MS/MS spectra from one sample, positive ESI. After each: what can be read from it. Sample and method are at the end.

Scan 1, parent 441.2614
dominant (above 20% of base peak)	98.983, 155.009
intermediate (5-20%)	83.084 [C6H11+], 95.086 [C7H11+], 107.086 [C8H11+], 121.098, 123.041 [C5H8NaO2+], 123.079 [C8H11O+], 123.119, 135.080 [C9H11O+], 145.063 [C10H9O+], 147.119, 151.072 [C7H12NaO2+], 173.018, 179.068 [C10H11O3+], 187.151, 223.091 [C10H16NaO4+], 237.107 [C11H18NaO4+], 251.118, 255.212, 267.116, 293.138 [C16H21O5+], 347.161, 352.241, 421.311, 439.290
Result: Best ion formula, uncertain: C25H38NaO5+. RT = 377 s

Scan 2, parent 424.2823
dominant (above 20% of base peak)	252.268 [C17H34N+], 253.271, 270.281
intermediate (5-20%)	67.054 [C5H7+], 91.054 [C7H7+], 98.983 [H4O4P+], 121.099 [C9H13+], 137.056, 155.009 [C3H8O5P+], 163.072, 179.067, 209.078, 221.079, 237.109, 271.277, 350.238, 406.272, 424.285
minor (below 5%)	159.115 [C12H15+], 351.249
Result: A weak lead: LPE O-15:1, C20H42NO6P, [M+H]+. RT = 377 s

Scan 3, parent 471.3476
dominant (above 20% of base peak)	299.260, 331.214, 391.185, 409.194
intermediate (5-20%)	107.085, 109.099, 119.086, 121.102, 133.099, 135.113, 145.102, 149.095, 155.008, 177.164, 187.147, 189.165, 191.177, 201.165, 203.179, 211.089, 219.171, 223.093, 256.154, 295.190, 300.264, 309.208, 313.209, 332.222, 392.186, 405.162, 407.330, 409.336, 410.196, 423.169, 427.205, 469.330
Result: Best ion formula, uncertain: C30H47O4+. Some main peaks are unassigned, so the spectrum may be mixed. RT = 382 s

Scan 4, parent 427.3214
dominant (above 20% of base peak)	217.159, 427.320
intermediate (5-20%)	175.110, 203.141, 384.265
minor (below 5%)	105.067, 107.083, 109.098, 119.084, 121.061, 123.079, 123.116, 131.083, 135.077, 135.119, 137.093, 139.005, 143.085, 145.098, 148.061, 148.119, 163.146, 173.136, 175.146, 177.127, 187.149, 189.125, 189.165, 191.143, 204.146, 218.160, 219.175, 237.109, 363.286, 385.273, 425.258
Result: Likely formula C28H42O3 ([M+H]+, ion C28H43O3+). RT = 387 s

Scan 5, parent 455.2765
dominant (above 20% of base peak)	98.984 [H4O4P+], 155.010 [C3H8O5P+], 173.019 [C3H10O6P+]
intermediate (5-20%)	81.069 [C6H9+], 83.083, 95.085 [C7H11+], 105.068 [C8H9+], 107.087, 108.087, 116.992, 121.099 [C9H13+], 123.041, 123.079 [C8H11O+], 133.103, 135.116 [C10H15+], 137.060, 137.097, 139.073, 146.103, 149.131 [C11H17+], 156.015, 159.115 [C12H15+], 171.119, 177.163 [C13H21+], 187.150, 189.166, 199.143, 203.183, 229.046 [C6H14O7P+], 231.128, 295.149, 314.280, 397.198 [C17H34O8P+], 435.286, 453.206, 453.284
Result: Best ion formula, uncertain: C21H44O8P+. RT = 391 s.
Possible structures for C21H43O8P [M+H]+ (probability): CCCCCCCCCCCCCC(=O)OCC(O)COP(=O)(O)OCC(O)CC: 14%; none of these: 86%

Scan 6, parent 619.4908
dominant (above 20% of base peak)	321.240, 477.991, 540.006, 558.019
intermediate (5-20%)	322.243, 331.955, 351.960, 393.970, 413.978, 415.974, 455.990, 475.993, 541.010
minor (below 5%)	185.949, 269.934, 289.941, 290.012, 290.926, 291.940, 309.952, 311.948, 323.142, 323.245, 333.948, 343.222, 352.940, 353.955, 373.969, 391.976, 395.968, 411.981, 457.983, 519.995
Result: The ion is C36H68NaO6+. Some main peaks are unassigned, so the spectrum may be mixed. RT = 437 s

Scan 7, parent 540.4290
dominant (above 20% of base peak)	123.117 [C9H15+], 283.265, 340.319 [C21H42NO2+], 341.324, 540.424 [C31H58NO6+ (precursor)]
intermediate (5-20%)	102.090 [C5H12NO+], 123.043 [C7H7O2+], 163.073, 177.125 [C12H17O+], 195.095, 209.077, 237.108, 238.117, 265.145, 267.121 [C14H19O5+], 284.266, 293.134 [C16H21O5+], 311.145, 367.212, 464.217, 481.269, 497.294, 512.237, 537.244, 538.257
Result: Likely formula C31H57NO6 ([M+H]+, ion C31H58NO6+). RT = 447 s.
Possible structures for C31H57NO6 [M+H]+ (probability): CCCCCCCCCCCCCCCC(=O)OCCN1C(C)(C)CC(OC(=O)CCC(=O)O)CC1(C)C (in silico): 23%; none of these: 77%

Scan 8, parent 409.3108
dominant (above 20% of base peak)	409.309 [C28H41O2+ (precursor)]
intermediate (5-20%)	203.143 [C14H19O+], 217.159
minor (below 5%)	107.084 [C8H11+], 109.099, 119.084 [C9H11+], 121.099, 123.116 [C9H15+], 133.062 [C9H9O+], 135.080 [C9H11O+], 135.115 [C10H15+], 147.077, 147.117 [C11H15+], 159.115 [C12H15+], 161.094 [C11H13O+], 161.131 [C12H17+], 175.111 [C12H15O+], 175.147 [C13H19+], 177.129, 187.113, 189.127 [C13H17O+], 189.161, 190.167, 201.165, 203.181, 204.145, 215.180, 218.165, 219.174 [C15H23O+], 237.112, 243.174 [C17H23O+], 244.185, 255.173 [C18H23O+], 258.200, 293.138, 366.250
Result: Likely formula C28H40O2 ([M+H]+, ion C28H41O2+). RT = 461 s.
Possible structures for C28H40O2 [M+H]+ (probability): CC1CC(=O)CC2(C)C1CCC1(C)C2CC=C2C3=C(CCC(C)(C)C3=O)CCC21C: 25%; CC1(C)CC(=O)C2=C(C1)C1=CCC3C(C)(CCC4C(C)(C)C(=O)CCC43C)C1CC2: 13%; none of these: 62%

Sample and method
Organism: Ceratotherium simum simum
Mass spectrometer: maXis
Preparation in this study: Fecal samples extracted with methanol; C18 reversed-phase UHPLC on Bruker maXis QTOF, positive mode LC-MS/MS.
This injection: material: feces; extract: methanol; method: C18 UHPLC, Bruker maXis QTOF, positive mode
Data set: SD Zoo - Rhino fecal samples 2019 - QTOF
Keywords: rhino, transition, fecal metabolome
MassIVE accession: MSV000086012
